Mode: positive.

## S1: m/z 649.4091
peak_mz = 85.0653 y = 547 ion = C5H9O+ / peak_mz = 107.0858 y = 508 ion = C8H11+ / peak_mz = 111.0807 y = 507 ion = C7H11O+ /
peak_mz = 119.0857 y = 459 ion = C9H11+ / peak_mz = 131.0855 y = 1000 ion = C10H11+ / peak_mz = 133.1012 y = 742 /
peak_mz = 149.0960 y = 683 / peak_mz = 153.0909 y = 679 ion = C9H13O2+ / peak_mz = 163.1116 y = 605 ion = C11H15O+ /
peak_mz = 316.2031 y = 588 ion = C20H28O3+•
Best ion formula, uncertain: C40H57O7+. Estimated probability 0.54. Elutes at 612 s.

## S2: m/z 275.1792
peak_mz = 119.0858 y = 72 ion = C9H11+ / peak_mz = 137.0961 y = 53 / peak_mz = 215.1430 y = 71 /
peak_mz = 219.1178 y = 81 ion = C17H15+ (loss of C4H8) / peak_mz = 231.1169 y = 54 ion = C18H15+ (loss of C3H8) / peak_mz = 233.1326 y = 148 ion = C18H17+ (loss of C3H6) /
peak_mz = 245.1324 y = 175 ion = C19H17+ (loss of C2H6) / peak_mz = 246.1402 y = 63 ion = C19H18+• / peak_mz = 260.1559 y = 375 ion = C20H20+• /
peak_mz = 275.1794 y = 1000 ion = C21H23+ precursor
Best ion formula, uncertain: C21H23+. Another ion of the same compound would help confirm this. Estimated probability 0.86. Elutes at 613 s.

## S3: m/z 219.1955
peak_mz = 83.0861 y = 130 ion = C6H11+ / peak_mz = 89.0602 y = 1000 / peak_mz = 101.0965 y = 314 ion = C6H13O+ (*CCOCCCC) /
peak_mz = 107.0707 y = 186 ion = C4H11O3+ / peak_mz = 107.0858 y = 24 / peak_mz = 119.0858 y = 27 /
peak_mz = 135.0805 y = 30 / peak_mz = 145.1223 y = 83 ion = C8H17O2+ (*CCOCCOCCCC) / peak_mz = 163.1330 y = 59 ion = C8H19O3+ (*OCCOCCOCCCC) /
peak_mz = 173.1325 y = 41
[M+H]+ of C12H26O3, probably 1-[2-(2-butoxyethoxy)ethoxy]butane, CCCCOCCOCCOCCCC. Class: Organooxygen compounds. Estimated probability 0.71. Elutes at 596 s.
Chance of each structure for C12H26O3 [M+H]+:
  1-[2-(2-butoxyethoxy)ethoxy]butane, CCCCOCCOCCOCCCC 0.71
  not listed 0.29

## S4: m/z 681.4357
peak_mz = 107.0858 y = 499 ion = C8H11+ / peak_mz = 111.0806 y = 579 ion = C7H11O+ / peak_mz = 119.0856 y = 603 ion = C9H11+ /
peak_mz = 133.1011 y = 605 / peak_mz = 149.0960 y = 643 / peak_mz = 153.0908 y = 1000 ion = C9H13O2+ /
peak_mz = 171.1166 y = 483 ion = C13H15+ / peak_mz = 175.1116 y = 425 ion = C12H15O+ / peak_mz = 187.1115 y = 422 ion = C13H15O+ /
peak_mz = 205.1220 y = 455 ion = C13H17O2+
Best ion formula, uncertain: C41H61O8+. Another ion of the same compound would help confirm this. Estimated probability 0.79. Elutes at 616 s.

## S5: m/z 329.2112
peak_mz = 119.0857 y = 438 ion = C9H11+ / peak_mz = 137.0960 y = 418 ion = C9H13O+ / peak_mz = 145.1011 y = 478 /
peak_mz = 149.0960 y = 426 / peak_mz = 171.1167 y = 398 ion = C13H15+ / peak_mz = 185.1323 y = 415 ion = C14H17+ /
peak_mz = 201.1272 y = 581 ion = C14H17O+ / peak_mz = 268.2632 y = 638 / peak_mz = 311.1994 y = 574 /
peak_mz = 329.2101 y = 1000 ion = C21H29O3+ precursor
The ion is C21H29O3+. Estimated probability 1.00. Elutes at 595 s.
Chance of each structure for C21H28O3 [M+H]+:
  CC(C=CC1=C(C)C(=O)C(=CO)CC1(C)C)=CC=CC(C)=CCO 0.06
  COC1(C)C=C(C)C(C=CC(C)=CC=CC(C)=CC(=O)O)C(C)=C1 0.04
  not listed 0.90

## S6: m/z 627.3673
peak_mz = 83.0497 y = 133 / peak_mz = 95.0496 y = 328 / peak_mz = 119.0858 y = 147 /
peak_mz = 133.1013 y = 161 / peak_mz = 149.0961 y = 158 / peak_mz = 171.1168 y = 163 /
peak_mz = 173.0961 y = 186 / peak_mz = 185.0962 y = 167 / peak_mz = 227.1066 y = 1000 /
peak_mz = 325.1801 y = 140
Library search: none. Formula candidates: C40H51O6+ (95% of fragment height). Small ions: 171.1168 C13H15+, 119.0858 C9H11+, 95.0496 C6H7O+. Elutes at 614 s.

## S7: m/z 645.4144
peak_mz = 95.0496 y = 1000 ion = C6H7O+ / peak_mz = 107.0858 y = 574 ion = C8H11+ / peak_mz = 119.0857 y = 767 ion = C9H11+ /
peak_mz = 133.1012 y = 916 / peak_mz = 135.0805 y = 532 / peak_mz = 137.0961 y = 748 ion = C9H13O+ /
peak_mz = 145.1012 y = 632 / peak_mz = 149.0961 y = 974 / peak_mz = 157.1012 y = 565 ion = C12H13+ /
peak_mz = 171.1168 y = 573 ion = C13H15+
Best ion formula, uncertain: C41H57O6+. Estimated probability 0.82. Elutes at 607 s.

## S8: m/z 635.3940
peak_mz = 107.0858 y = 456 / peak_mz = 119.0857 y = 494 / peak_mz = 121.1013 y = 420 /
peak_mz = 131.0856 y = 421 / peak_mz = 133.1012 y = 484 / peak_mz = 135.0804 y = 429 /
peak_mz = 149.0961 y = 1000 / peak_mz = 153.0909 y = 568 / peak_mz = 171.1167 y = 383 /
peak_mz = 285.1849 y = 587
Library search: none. Formula candidates: C39H55O7+ (100% of fragment height). The first would be C39H54O7 as [M+H]+. If C39H55O7+: peaks explained: 285.1849 C19H25O2+, 171.1167 C13H15+, 153.0909 C9H13O2+, 131.0856 C10H11+, 119.0857 C9H11+, 107.0858 C8H11+. Elutes at 601 s.

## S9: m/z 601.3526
peak_mz = 83.0497 y = 352 ion = C5H7O+ / peak_mz = 95.0496 y = 921 ion = C6H7O+ / peak_mz = 187.1118 y = 330 ion = C13H15O+ /
peak_mz = 189.1274 y = 323 ion = C13H17O+ / peak_mz = 190.1351 y = 265 ion = C13H18O+• / peak_mz = 197.0961 y = 550 ion = C14H13O+ /
peak_mz = 201.0909 y = 1000 ion = C13H13O2+ / peak_mz = 215.1066 y = 288 ion = C14H15O2+ / peak_mz = 285.1848 y = 955 ion = C19H25O2+ /
peak_mz = 299.1640 y = 474 ion = C19H23O3+
Best ion formula, uncertain: C38H49O6+. Estimated probability 0.56. Elutes at 603 s.

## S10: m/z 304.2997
peak_mz = 91.0547 y = 411 ion = C7H7+ / peak_mz = 212.2372 y = 259 ion = C14H30N+ (loss of C7H8) / peak_mz = 304.2997 y = 1000 ion = C21H38N+ precursor
[M]+ of C21H38N: Benzododecinium, CCCCCCCCCCCC[N+](C)(C)Cc1ccccc1, or an isomer much like it. Class: Benzene and substituted derivatives. Estimated probability 0.97. Elutes at 618 s.
Chance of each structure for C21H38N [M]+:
  Benzododecinium, CCCCCCCCCCCC[N+](C)(C)Cc1ccccc1 0.97
  not listed 0.03

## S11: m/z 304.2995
peak_mz = 91.0546 y = 459 ion = C7H7+ / peak_mz = 212.2370 y = 273 ion = C14H30N+ (loss of C7H8) / peak_mz = 304.2994 y = 1000 ion = C21H38N+ precursor
[M]+ of C21H38N: Benzododecinium, CCCCCCCCCCCC[N+](C)(C)Cc1ccccc1, or an isomer much like it. Class: Benzene and substituted derivatives. Estimated probability 0.97. Elutes at 612 s.
Chance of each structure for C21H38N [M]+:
  Benzododecinium, CCCCCCCCCCCC[N+](C)(C)Cc1ccccc1 0.97
  not listed 0.03

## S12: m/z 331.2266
peak_mz = 85.0652 y = 173 ion = C5H9O+ / peak_mz = 131.0855 y = 1000 ion = C10H11+ / peak_mz = 133.1011 y = 348 /
peak_mz = 137.0960 y = 217 ion = C9H13O+ / peak_mz = 161.0959 y = 128 ion = C11H13O+ / peak_mz = 163.1115 y = 136 ion = C11H15O+ /
peak_mz = 183.1167 y = 497 ion = C14H15+ / peak_mz = 211.1115 y = 670 / peak_mz = 215.1427 y = 194 ion = C15H19O+ /
peak_mz = 299.1995 y = 123
C21H31O3+; most likely C21H30O3 as [M+H]+. No structure assigned. Estimated probability 0.86. Elutes at 608 s.

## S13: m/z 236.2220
peak_mz = 83.0861 y = 120 ion = C6H11+ / peak_mz = 89.0602 y = 1000 / peak_mz = 101.0965 y = 379 ion = C6H13O+ (*CCOCCCC) /
peak_mz = 107.0707 y = 226 ion = C4H11O3+ / peak_mz = 142.1228 y = 19 / peak_mz = 145.1223 y = 365 /
peak_mz = 163.1329 y = 240 ion = C8H19O3+ (*OCCOCCOCCCC) / peak_mz = 195.1018 y = 13 / peak_mz = 219.1955 y = 379 ion = C12H27O3+ (loss of NH3)
[M+NH4]+ of C12H26O3, probably 1-[2-(2-butoxyethoxy)ethoxy]butane, CCCCOCCOCCOCCCC. Class: Organooxygen compounds. Estimated probability 0.80. Elutes at 597 s.
Chance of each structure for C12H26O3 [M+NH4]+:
  1-[2-(2-butoxyethoxy)ethoxy]butane, CCCCOCCOCCOCCCC 0.80
  not listed 0.20

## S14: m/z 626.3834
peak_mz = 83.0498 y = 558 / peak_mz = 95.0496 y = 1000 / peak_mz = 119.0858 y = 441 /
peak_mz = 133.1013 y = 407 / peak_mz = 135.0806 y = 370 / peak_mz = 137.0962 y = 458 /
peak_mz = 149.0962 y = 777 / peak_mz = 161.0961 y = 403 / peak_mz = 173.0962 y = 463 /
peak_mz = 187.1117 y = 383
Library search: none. No formula scored well. Small ions: 137.0962 C9H13O+, 119.0858 C9H11+, 95.0496 C6H7O+. Elutes at 615 s.

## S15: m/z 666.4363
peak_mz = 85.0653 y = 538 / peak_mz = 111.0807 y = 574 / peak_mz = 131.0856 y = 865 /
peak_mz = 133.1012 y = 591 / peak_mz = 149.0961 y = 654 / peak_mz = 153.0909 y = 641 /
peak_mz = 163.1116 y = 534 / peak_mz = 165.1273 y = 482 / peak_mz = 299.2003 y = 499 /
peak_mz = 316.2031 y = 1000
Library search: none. Formula candidates: C40H60NO7+ (100% of fragment height). The first would be C40H59NO7 as [M+H]+. If C40H60NO7+: assigned ions: 299.2003 C20H27O2+, 165.1273 C11H17O+, 163.1116 C11H15O+, 153.0909 C9H13O2+, 131.0856 C10H11+, 111.0807 C7H11O+, 85.0653 C5H9O+. Elutes at 612 s.

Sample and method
Source given for the study: Bacillariophyta
Instrument: Q Exactive
Preparation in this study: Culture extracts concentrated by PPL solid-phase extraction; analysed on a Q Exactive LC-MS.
Extract: PPL solid-phase extraction
Data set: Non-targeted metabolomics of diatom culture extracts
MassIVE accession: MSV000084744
